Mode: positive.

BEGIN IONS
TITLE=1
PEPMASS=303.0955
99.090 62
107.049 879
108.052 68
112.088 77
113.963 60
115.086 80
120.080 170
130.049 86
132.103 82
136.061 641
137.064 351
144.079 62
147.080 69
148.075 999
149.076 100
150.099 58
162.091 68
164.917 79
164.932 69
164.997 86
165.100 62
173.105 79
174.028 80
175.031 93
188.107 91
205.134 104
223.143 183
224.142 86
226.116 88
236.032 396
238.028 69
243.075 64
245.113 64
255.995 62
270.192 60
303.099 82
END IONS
Small ions: 115.086 C5H11N2O+, 99.090 C5H11N2+. No confident formula. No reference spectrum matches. RT 1.6 min.

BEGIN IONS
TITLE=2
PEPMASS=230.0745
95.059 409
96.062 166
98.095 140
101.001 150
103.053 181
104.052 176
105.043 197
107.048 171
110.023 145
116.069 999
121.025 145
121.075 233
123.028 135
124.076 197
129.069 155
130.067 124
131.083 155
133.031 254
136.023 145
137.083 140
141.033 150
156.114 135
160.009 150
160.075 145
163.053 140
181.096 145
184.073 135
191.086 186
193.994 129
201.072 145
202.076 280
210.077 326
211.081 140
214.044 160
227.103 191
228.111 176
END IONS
Small ions: 116.069 C5H10NO2+. No confident formula. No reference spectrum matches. RT 1.7 min.

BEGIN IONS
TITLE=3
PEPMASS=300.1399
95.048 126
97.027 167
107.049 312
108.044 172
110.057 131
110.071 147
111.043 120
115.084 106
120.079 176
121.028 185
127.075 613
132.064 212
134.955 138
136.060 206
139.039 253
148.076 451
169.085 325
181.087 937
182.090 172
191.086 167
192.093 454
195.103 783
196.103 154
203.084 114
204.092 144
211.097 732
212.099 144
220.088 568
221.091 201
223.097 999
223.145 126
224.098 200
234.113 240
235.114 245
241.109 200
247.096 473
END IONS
Losses from the precursor: C6H12O6 to 120.079. Small ions: 132.064 C5H10NO3+, 115.084 C5H11N2O+. Formula candidates: C14H22NO6+ (score 0.16, explains 82%). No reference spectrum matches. RT 1.9 min.

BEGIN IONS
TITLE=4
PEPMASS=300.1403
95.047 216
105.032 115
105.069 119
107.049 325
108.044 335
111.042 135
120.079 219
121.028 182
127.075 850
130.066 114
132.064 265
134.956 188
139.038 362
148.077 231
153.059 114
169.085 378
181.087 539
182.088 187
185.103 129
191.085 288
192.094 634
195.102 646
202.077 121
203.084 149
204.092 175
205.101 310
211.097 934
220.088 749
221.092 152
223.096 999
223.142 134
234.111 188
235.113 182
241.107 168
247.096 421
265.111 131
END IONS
Losses from the precursor: C6H12O6 to 120.079. Small ions: 132.064 C5H10NO3+. No confident formula. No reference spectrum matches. RT 2.0 min.

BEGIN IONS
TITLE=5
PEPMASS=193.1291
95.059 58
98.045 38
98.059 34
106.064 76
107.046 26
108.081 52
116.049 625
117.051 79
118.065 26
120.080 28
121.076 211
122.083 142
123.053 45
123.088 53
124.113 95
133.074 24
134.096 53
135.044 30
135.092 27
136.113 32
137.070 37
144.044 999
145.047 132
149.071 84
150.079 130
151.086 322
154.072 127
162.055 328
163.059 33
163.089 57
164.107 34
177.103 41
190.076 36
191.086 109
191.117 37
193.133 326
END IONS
No confident formula. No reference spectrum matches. RT 2.3 min.

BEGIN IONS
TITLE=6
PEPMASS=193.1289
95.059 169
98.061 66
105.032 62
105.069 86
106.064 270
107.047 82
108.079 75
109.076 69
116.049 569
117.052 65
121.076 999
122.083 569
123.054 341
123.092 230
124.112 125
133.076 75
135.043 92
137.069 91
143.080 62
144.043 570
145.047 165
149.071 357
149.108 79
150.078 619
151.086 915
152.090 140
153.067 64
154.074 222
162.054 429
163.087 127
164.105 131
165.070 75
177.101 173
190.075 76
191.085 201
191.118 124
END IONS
Small ions: 124.112 C8H14N+. No confident formula. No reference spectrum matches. RT 2.3 min.

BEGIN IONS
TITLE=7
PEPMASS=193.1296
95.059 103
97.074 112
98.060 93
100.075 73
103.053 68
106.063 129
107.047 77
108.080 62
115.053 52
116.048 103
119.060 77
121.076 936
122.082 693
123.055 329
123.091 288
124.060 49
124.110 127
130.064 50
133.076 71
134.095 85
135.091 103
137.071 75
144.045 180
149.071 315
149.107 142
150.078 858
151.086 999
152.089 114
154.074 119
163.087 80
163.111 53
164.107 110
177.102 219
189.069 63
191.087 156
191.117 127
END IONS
Ion C11H17N2O+, likely [M+H]+ of C11H16N2O; structure open. RT 2.5 min.
Fragment ions: 95.059 = C5H7N2+ (loss of C6H10O); 97.074 = C5H9N2+ (loss of C6H8O); 98.060 = C5H8NO+ (loss of C6H9N); 100.075 = C5H10NO+ (loss of C6H7N); 103.053 = C8H7+ (loss of C3H10N2O); 106.063 = C7H8N+ (loss of C4H9NO); 107.047 = C7H7O+ (loss of C4H10N2); 108.080 = C7H10N+ (loss of C4H7NO); 115.053 = C9H7+ (loss of C2H10N2O); 116.048 = C8H6N+ (loss of C3H11NO); 119.060 = C7H7N2+ (loss of C4H10O); 121.076 = C7H9N2+ (loss of C4H8O); 123.055 = C6H7N2O+ (loss of C5H10); 123.091 = C7H11N2+ (loss of C4H6O); 124.110 = C8H14N+ (loss of C3H3NO); 130.064 = C9H8N+ (loss of C2H9NO); 133.076 = C8H9N2+ (loss of C3H8O); 134.095 = C9H12N+ (loss of C2H5NO); 135.091 = C8H11N2+ (loss of C3H6O); 137.071 = C7H9N2O+ (loss of C4H8); 149.071 = C8H9N2O+ (loss of C3H8); 149.107 = C9H13N2+ (loss of C2H4O); 151.086 = C8H11N2O+ (loss of C3H6); 163.087 = C9H11N2O+ (loss of C2H6); 164.107 = C10H14NO+ (loss of CH3N); 177.102 = C10H13N2O+ (loss of CH4)

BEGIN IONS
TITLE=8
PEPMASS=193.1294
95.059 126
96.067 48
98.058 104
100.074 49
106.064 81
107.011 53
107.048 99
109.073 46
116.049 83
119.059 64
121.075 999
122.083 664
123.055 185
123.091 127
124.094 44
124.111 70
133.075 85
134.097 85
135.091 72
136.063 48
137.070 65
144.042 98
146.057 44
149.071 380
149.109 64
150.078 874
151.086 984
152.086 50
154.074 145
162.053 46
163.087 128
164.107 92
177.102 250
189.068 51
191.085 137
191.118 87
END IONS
Ion C11H17N2O+, likely [M+H]+ of C11H16N2O; structure open. RT 2.5 min.
Fragment ions: 95.059 = C5H7N2+ (loss of C6H10O); 98.058 = C5H8NO+ (loss of C6H9N); 100.074 = C5H10NO+ (loss of C6H7N); 106.064 = C7H8N+ (loss of C4H9NO); 107.048 = C7H7O+ (loss of C4H10N2); 116.049 = C8H6N+ (loss of C3H11NO); 119.059 = C7H7N2+ (loss of C4H10O); 121.075 = C7H9N2+ (loss of C4H8O); 123.055 = C6H7N2O+ (loss of C5H10); 123.091 = C7H11N2+ (loss of C4H6O); 124.111 = C8H14N+ (loss of C3H3NO); 133.075 = C8H9N2+ (loss of C3H8O); 134.097 = C9H12N+ (loss of C2H5NO); 135.091 = C8H11N2+ (loss of C3H6O); 137.070 = C7H9N2O+ (loss of C4H8); 149.071 = C8H9N2O+ (loss of C3H8); 151.086 = C8H11N2O+ (loss of C3H6); 163.087 = C9H11N2O+ (loss of C2H6); 164.107 = C10H14NO+ (loss of CH3N); 177.102 = C10H13N2O+ (loss of CH4)

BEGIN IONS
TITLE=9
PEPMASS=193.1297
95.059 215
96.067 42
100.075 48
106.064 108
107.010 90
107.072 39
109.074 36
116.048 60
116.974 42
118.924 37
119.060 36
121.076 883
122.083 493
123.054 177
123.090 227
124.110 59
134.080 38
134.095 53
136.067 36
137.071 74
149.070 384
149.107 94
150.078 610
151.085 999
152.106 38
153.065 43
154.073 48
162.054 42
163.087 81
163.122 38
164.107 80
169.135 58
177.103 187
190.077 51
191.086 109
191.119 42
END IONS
Ion C11H17N2O+, likely [M+H]+ of C11H16N2O; structure open. RT 2.6 min.
Fragment ions: 95.059 = C5H7N2+ (loss of C6H10O); 100.075 = C5H10NO+ (loss of C6H7N); 106.064 = C7H8N+ (loss of C4H9NO); 116.048 = C8H6N+ (loss of C3H11NO); 121.076 = C7H9N2+ (loss of C4H8O); 123.054 = C6H7N2O+ (loss of C5H10); 123.090 = C7H11N2+ (loss of C4H6O); 124.110 = C8H14N+ (loss of C3H3NO); 134.095 = C9H12N+ (loss of C2H5NO); 137.071 = C7H9N2O+ (loss of C4H8); 149.070 = C8H9N2O+ (loss of C3H8); 149.107 = C9H13N2+ (loss of C2H4O); 151.085 = C8H11N2O+ (loss of C3H6); 163.087 = C9H11N2O+ (loss of C2H6); 164.107 = C10H14NO+ (loss of CH3N); 177.103 = C10H13N2O+ (loss of CH4)

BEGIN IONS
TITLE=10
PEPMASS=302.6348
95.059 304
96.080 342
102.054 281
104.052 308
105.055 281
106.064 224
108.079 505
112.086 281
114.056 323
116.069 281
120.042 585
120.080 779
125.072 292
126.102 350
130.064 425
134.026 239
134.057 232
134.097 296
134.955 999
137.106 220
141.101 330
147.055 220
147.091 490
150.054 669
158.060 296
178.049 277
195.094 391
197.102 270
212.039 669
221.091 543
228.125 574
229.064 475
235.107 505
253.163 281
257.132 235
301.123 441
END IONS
Small ions: 102.054 C4H8NO2+. No confident formula. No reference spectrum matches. RT 3.4 min.

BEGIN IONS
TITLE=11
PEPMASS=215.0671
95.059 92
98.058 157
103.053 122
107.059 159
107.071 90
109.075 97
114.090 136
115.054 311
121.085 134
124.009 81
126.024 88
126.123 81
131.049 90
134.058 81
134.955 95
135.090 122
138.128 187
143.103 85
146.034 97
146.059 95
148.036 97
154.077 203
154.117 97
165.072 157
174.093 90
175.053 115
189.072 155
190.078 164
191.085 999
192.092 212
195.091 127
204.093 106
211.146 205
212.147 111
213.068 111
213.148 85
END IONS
Small ions: 121.085 C5H13O3+. No confident formula. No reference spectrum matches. RT 3.5 min.

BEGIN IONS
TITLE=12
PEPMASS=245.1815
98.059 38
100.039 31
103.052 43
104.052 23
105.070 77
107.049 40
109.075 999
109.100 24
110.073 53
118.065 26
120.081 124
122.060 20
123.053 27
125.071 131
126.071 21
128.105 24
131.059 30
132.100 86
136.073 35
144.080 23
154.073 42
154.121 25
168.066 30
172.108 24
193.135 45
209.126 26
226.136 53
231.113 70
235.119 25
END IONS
Formula candidates: C12H25N2O3+ (score 0.21, explains 73%). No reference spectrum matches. RT 3.6 min.

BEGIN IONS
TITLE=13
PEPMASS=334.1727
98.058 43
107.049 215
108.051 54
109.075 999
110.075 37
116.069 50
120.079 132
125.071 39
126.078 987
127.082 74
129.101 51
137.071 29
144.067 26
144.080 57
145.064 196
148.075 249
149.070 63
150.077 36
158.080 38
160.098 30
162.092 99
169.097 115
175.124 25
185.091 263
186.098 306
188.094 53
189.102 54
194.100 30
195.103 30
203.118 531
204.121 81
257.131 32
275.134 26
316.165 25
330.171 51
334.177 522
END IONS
Formula candidates: C17H24N3O4+ (score 0.59, explains 94%). Top candidate: [M+H]+ of C17H23N3O4. Assuming C17H24N3O4+: assigned ions: 203.118 C12H15N2O+, 189.102 C11H13N2O+, 185.091 C8H13N2O3+, 169.097 C8H13N2O2+, 162.092 C10H12NO+, 149.070 C8H9N2O+, 148.075 C9H10NO+, 145.064 C10H9O+, 144.080 C10H10N+, 129.101 C6H13N2O+, 120.079 C8H10N+, 116.069 C5H10NO2+, 109.075 C6H9N2+, 107.049 C7H7O+, 98.058 C5H8NO+. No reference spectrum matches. RT 3.6 min.

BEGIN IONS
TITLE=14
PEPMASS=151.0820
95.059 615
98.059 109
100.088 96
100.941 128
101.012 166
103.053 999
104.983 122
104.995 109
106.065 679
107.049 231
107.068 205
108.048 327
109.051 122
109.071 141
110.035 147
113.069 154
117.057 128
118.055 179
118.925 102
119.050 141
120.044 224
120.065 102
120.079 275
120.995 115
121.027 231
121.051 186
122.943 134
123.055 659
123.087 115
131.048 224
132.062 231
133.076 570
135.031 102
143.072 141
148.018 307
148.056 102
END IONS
Losses from the precursor: CO to 123.087, C2H2O to 109.071. No confident formula. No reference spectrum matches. RT 3.7 min.

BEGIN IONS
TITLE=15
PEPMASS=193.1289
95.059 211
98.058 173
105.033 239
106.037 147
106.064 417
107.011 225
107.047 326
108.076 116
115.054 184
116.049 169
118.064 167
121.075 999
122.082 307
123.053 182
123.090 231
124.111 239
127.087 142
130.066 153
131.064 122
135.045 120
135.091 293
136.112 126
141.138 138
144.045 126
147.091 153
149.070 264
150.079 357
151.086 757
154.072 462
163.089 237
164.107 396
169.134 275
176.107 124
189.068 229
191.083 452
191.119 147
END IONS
Small ions: 141.138 C8H17N2+. No confident formula. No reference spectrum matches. RT 3.7 min.

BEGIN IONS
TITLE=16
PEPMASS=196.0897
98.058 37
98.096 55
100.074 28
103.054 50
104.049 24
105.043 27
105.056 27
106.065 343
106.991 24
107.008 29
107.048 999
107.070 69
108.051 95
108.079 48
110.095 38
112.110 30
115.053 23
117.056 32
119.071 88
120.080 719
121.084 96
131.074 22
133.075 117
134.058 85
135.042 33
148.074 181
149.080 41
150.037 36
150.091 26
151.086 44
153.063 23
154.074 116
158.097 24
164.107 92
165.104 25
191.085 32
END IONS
Formula candidates: C9H14N3S+ (score 0.19, explains 59%). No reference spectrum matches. RT 4.0 min.

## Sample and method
Species: Photorhabdus or Xenorhabdus
MS platform: impact
Preparation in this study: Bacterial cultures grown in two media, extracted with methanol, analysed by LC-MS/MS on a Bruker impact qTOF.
Method: Bruker impact qTOF LC-MS/MS
Material: bacterial culture extract
Extract: methanol
Data set: PhotoXeno Thai screen
Repository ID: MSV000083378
